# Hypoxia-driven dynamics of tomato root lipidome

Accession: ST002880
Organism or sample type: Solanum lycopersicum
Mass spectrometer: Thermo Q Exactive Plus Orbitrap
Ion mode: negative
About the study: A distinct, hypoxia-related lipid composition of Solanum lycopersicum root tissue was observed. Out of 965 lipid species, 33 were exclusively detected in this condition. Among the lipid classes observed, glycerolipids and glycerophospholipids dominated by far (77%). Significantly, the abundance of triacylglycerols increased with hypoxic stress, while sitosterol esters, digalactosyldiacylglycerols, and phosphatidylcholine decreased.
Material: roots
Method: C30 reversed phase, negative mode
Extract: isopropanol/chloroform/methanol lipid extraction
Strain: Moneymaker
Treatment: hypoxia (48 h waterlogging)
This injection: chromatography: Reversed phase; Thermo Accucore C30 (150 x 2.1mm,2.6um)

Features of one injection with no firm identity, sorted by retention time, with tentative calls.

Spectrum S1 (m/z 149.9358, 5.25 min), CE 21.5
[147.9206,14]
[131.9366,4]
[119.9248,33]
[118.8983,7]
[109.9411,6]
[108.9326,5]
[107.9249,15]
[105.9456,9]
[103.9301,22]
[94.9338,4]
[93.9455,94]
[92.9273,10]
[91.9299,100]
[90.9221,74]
Likely inorganic or metal-containing ion.

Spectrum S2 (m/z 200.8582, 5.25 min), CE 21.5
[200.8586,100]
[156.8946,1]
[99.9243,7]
Likely inorganic or metal-containing ion. This scan alone may not settle the call.

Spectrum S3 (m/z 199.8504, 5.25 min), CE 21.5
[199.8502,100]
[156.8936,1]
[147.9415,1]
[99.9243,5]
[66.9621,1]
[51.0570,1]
Likely inorganic or metal-containing ion.

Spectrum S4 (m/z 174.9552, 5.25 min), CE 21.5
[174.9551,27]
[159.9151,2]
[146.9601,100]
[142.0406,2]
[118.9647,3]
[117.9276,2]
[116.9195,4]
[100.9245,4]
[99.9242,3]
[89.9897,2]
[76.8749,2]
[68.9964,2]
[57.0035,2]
Likely inorganic or metal-containing ion.

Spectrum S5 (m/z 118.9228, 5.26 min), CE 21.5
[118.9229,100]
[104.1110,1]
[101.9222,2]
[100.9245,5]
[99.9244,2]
Likely inorganic or metal-containing ion.

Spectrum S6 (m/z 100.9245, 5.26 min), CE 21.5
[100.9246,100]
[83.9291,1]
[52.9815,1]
Likely inorganic or metal-containing ion. This scan alone may not settle the call. The spectrum may be mixed.

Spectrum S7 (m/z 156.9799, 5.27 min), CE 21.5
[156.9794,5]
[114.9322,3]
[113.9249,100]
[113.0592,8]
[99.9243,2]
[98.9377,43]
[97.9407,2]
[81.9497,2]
Likely inorganic or metal-containing ion.

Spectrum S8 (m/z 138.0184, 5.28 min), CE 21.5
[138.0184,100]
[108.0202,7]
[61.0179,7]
Likely inorganic or metal-containing ion. This scan alone may not settle the call.

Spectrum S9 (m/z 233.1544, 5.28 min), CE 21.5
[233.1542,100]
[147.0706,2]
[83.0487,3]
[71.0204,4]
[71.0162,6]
Tentative composition C15H21O2-. Another ion of the same compound would help confirm this.

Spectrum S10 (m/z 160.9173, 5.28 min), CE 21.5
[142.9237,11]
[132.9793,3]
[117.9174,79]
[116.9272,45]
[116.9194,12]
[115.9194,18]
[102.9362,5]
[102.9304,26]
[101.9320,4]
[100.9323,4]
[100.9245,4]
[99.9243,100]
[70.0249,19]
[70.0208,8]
Likely inorganic or metal-containing ion. The spectrum may be mixed.

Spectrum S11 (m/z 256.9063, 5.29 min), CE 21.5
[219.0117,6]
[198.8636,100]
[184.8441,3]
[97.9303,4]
Likely inorganic or metal-containing ion.

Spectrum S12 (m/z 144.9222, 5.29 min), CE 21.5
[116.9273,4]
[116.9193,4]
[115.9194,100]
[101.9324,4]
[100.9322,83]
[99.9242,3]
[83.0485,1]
Likely inorganic or metal-containing ion.

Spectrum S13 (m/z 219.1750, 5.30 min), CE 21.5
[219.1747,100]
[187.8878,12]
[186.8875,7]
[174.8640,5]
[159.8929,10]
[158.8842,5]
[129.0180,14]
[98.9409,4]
Likely inorganic or metal-containing ion. This scan alone may not settle the call. The spectrum may be mixed.

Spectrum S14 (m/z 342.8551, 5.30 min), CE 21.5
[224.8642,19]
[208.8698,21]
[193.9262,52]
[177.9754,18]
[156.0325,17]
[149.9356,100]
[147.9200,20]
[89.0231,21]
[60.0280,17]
Likely inorganic or metal-containing ion.

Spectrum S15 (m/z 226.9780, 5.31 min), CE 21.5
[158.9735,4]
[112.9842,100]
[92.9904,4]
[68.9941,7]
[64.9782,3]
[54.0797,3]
Likely inorganic or metal-containing ion. This scan alone may not settle the call.
